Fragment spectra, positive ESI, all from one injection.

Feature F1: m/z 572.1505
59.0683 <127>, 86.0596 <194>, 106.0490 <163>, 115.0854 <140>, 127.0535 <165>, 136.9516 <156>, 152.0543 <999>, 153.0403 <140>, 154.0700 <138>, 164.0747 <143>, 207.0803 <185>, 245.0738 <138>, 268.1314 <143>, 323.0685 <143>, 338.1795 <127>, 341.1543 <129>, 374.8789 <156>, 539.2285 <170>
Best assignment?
Tentative composition C20H27N7O11P+. Estimated probability 0.78. Retention time: 2.7 min.
Peak formulas, by exact mass: m/z 323.0685 C15H16O6P+ | m/z 154.0700 C4H12NO5+ | m/z 153.0403 C5H5N4O2+ | m/z 152.0543 C4H10NO5+ | m/z 127.0535 C10H7+ | m/z 106.0490 C3H8NO3+ | m/z 86.0596 C4H8NO+
Possible structures for C20H26N7O11P [M+H]+ (probability): Cc1cn(C2CC(OP(=O)(O)OCC3OC(n4cnc5c(=O)[nH]c(N)nc54)CC3O)C(CO)O2)c(=O)[nH]c1=O (0.19) | Cc1cn(C2CC(CO)C(OP(=O)(O)OCC3OC(n4cnc5c(=O)[nH]c(N)nc54)CC3O)O2)c(=O)[nH]c1=O (0.05) | Cc1cn(C2CC(O)C(COP(=O)(O)OC3CC(n4cnc5c(=O)[nH]c(N)nc54)OC3CO)O2)c(=O)[nH]c1=O (0.05) | Cc1c2n(c(=O)[nH]c1=O)COC(CO)(COP(=O)(O)OC1CC(n3cnc4c(=O)[nH]c(N)nc43)OC1CO)C2 (0.04) | not listed (0.67)

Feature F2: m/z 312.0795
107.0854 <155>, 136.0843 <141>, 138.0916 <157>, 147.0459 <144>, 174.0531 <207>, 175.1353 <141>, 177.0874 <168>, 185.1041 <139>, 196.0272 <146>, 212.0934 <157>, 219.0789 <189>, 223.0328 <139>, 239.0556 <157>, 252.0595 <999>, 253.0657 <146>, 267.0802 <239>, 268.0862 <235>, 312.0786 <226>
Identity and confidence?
Precursor loses C2H4O2 to 252.0595. By mass alone: 107.0854 C8H11+. Retention time: 3.3 min.

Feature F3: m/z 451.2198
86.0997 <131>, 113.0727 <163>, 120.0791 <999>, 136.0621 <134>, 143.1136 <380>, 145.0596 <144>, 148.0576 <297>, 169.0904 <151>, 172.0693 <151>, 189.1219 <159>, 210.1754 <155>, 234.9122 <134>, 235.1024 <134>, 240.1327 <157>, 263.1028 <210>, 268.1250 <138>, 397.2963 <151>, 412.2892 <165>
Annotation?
Tentative composition C21H31N4O7+. Retention time: 3.4 min.

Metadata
Species named by the depositors: Pseudomonas aeruginosa group
Acquired on: maXis
Material: sputum culture in artificial CF medium
Health: cystic fibrosis
Setting: pH 8
Project: WinCF pH Experiments
